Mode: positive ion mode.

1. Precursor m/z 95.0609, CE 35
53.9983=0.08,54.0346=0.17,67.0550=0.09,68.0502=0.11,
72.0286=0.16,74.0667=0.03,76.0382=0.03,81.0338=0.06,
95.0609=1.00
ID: Losses from the precursor: HCN to 68.0502. By mass alone: 68.0502 C4H6N+, 67.0550 C5H7+. The spectrum may be mixed. Elutes at 7.5 min.

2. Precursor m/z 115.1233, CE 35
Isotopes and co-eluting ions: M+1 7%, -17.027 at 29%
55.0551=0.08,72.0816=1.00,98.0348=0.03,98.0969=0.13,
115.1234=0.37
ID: Likely formula C6H14N2 ([M+H]+, ion C6H15N2+). Confidence 0.73. Elutes at 7.5 min.
Possible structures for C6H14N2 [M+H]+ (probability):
  2,4,5-trimethylimidazolidine, CC1NC(C)C(C)N1 5%
  2-methyl-1,3-diazepane, CC1NCCCCN1 4%
  N'-ethenylbutane-1,4-diamine, C=CNCCCCN 4%
  2-(aziridin-1-yl)-2-methylpropan-1-amine, CC(C)(CN)N1CC1 3%
  none of these 84%
Fragment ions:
  55.0551: C4H7+ (C2H8N2 lost)
  72.0816: C4H10N+ (C2H5N lost)
  98.0969: C6H12N+ (NH3 lost)
  115.1234: precursor

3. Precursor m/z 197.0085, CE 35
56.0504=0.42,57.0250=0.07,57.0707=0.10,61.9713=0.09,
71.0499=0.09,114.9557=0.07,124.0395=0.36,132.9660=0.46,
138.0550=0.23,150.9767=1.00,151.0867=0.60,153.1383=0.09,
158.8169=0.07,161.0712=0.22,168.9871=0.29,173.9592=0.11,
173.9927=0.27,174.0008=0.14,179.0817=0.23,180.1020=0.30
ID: Reads as inorganic or metal-containing ion. This scan alone may not settle the call. Confidence 0.78. Elutes at 7.6 min.

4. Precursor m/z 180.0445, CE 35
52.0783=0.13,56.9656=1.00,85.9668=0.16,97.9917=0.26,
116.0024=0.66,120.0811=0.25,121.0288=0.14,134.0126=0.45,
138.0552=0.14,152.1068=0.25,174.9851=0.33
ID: Probably not a sample metabolite as such: calcium adduct ion, CaC6H10N3O+. Confidence 0.54. Elutes at 7.6 min.

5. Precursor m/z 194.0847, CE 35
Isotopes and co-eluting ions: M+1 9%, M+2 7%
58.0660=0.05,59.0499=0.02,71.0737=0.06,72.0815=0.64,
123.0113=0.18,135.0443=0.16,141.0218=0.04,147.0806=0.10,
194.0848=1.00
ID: Tentative composition C7H16NO3S+. Confidence 0.77. Elutes at 7.6 min.
Fragment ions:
  58.0660: C3H8N+
  72.0815: C4H10N+
  123.0113: C3H7O3S+ (C4H9N lost)
  194.0848: precursor

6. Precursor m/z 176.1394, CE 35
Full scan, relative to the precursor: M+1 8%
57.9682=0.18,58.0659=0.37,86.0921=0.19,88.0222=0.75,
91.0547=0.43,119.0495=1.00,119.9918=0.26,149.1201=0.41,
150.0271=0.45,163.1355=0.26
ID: Tentative composition C7H18N3O2+. This scan alone may not settle the call. Much of the strong signal is not assigned to this ion. Elutes at 7.6 min.

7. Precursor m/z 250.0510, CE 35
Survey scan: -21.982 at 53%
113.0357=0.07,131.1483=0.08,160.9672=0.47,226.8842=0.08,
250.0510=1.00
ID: Reads as inorganic or metal-containing ion. Confidence 0.65. Elutes at 7.7 min.

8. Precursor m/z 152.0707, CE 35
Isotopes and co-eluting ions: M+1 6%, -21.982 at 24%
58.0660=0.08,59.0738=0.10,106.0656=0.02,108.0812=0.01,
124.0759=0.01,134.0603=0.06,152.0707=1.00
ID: Likely formula C8H9NO2 ([M+H]+, ion C8H10NO2+). Elutes at 7.7 min.

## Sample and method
Mass spectrometer: Q Exactive
Study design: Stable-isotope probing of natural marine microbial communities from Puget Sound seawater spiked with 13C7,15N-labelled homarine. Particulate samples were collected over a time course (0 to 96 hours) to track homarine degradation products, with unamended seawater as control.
Run type: pooled QC
Method: HILIC positive mode DDA
This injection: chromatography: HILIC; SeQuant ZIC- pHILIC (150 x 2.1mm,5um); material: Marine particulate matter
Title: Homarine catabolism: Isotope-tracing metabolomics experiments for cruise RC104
